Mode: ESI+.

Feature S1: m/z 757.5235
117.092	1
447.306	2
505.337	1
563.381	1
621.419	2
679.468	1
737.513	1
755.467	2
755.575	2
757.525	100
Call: Tentative composition C42H75N2NaO6P+. Another ion of the same compound would help confirm this. tR 9.4 min.

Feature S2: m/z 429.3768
95.087	6	C7H11+
109.103	6	C8H13+
135.118	5	C10H15+
159.119	6	C12H15+
163.113	6	C11H15O+
175.113	14	C12H15O+
393.353	9	C29H45+ (2 H2O lost)
411.365	20	C29H47O+ (H2O lost)
412.371	8
429.377	100	C29H49O2+ precursor
Call: Tentatively CCC(CCC(C)C1CCC2C3C(=O)C=C4CC(O)CCC4(C)C3CCC12C)C(C)C or a related isomer (C29H48O2, [M+H]+). Likely class: Steroids and steroid derivatives. Confidence 0.51. tR 9.4 min.
Ranked candidates for C29H48O2 [M+H]+: CCC(CCC(C)C1CCC2C3C(=O)C=C4CC(O)CCC4(C)C3CCC12C)C(C)C, p=0.35 | CCC(CCC(C)C1CCC2C3C(C=O)=C4CC(O)CCC4(C)C3CCC12C)C(C)C, p=0.07 | Stigmastane-3,6-dione, CCC(CCC(C)C1CCC2C3CC(=O)C4CC(=O)CCC4(C)C3CCC12C)C(C)C, p=0.05 | not listed, p=0.53

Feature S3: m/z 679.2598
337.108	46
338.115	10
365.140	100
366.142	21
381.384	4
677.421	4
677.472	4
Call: Formula candidates: C33H43O15+ (82% of fragment height). tR 9.3 min.

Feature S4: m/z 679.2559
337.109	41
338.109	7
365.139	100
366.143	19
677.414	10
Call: Formula candidates: C33H43O15+ (89% of fragment height); C40H39O10+ (89% of fragment height). tR 9.8 min.

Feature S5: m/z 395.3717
95.087	24	C7H11+
109.102	21	C8H13+
131.087	22	C10H11+
133.102	39	C10H13+
145.102	100	C11H13+
147.118	47	C11H15+
157.103	23	C12H13+
159.119	71	C12H15+
173.135	22	C13H17+
395.372	64	C29H47+ precursor
Call: Tentative composition C29H47+. This scan alone may not settle the call. Confidence 0.83. tR 9.2 min.
Ranked candidates: Ikshusterol, CCC(CCC(C)C1CCC2C3C(O)C=C4CC(O)CCC4(C)C3CCC12C)C(C)C as [M+H-2H2O]+, p=0.13 | Stigmast-4-ene-3,6-diol, CCC(CCC(C)C1CCC2C3CC(O)C4=CC(O)CCC4(C)C3CCC12C)C(C)C as [M+H-2H2O]+, p=0.03 | CCC(CCC(C)C1CCC2C3C=CC4=CC=CCC4(C)C3CCC12C)C(C)C as [M+H]+, p=0.03 | not listed, p=0.81

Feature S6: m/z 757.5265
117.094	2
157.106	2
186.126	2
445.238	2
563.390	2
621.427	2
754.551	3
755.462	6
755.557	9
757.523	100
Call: Tentative composition C42H75N2NaO6P+. Another ion of the same compound would help confirm this. tR 9.3 min.

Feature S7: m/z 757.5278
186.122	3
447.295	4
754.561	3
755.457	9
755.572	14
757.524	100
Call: Tentative composition C42H75N2NaO6P+. Another ion of the same compound would help confirm this. tR 9.3 min.

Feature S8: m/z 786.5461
117.092	4	C6H13O2+
175.131	2	C9H19O3+
233.177	2	C12H25O4+
505.333	4
563.372	2
621.419	4
679.468	2
783.599	5
784.603	3
786.545	100	C44H78NNaO7P+ precursor
Call: Tentative composition C44H78NNaO7P+. Another ion of the same compound would help confirm this. Confidence 0.64. tR 9.5 min.

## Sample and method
Source: Homo sapiens
Instrument: maXis
Preparation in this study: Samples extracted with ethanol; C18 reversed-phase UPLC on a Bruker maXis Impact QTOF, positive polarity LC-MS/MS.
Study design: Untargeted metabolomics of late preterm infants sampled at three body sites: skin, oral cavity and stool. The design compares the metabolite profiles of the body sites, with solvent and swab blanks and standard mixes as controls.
Clinical group: healthy late preterm infant
Method: C18 RP-UPLC maXis Impact positive mode
Material: skin swab
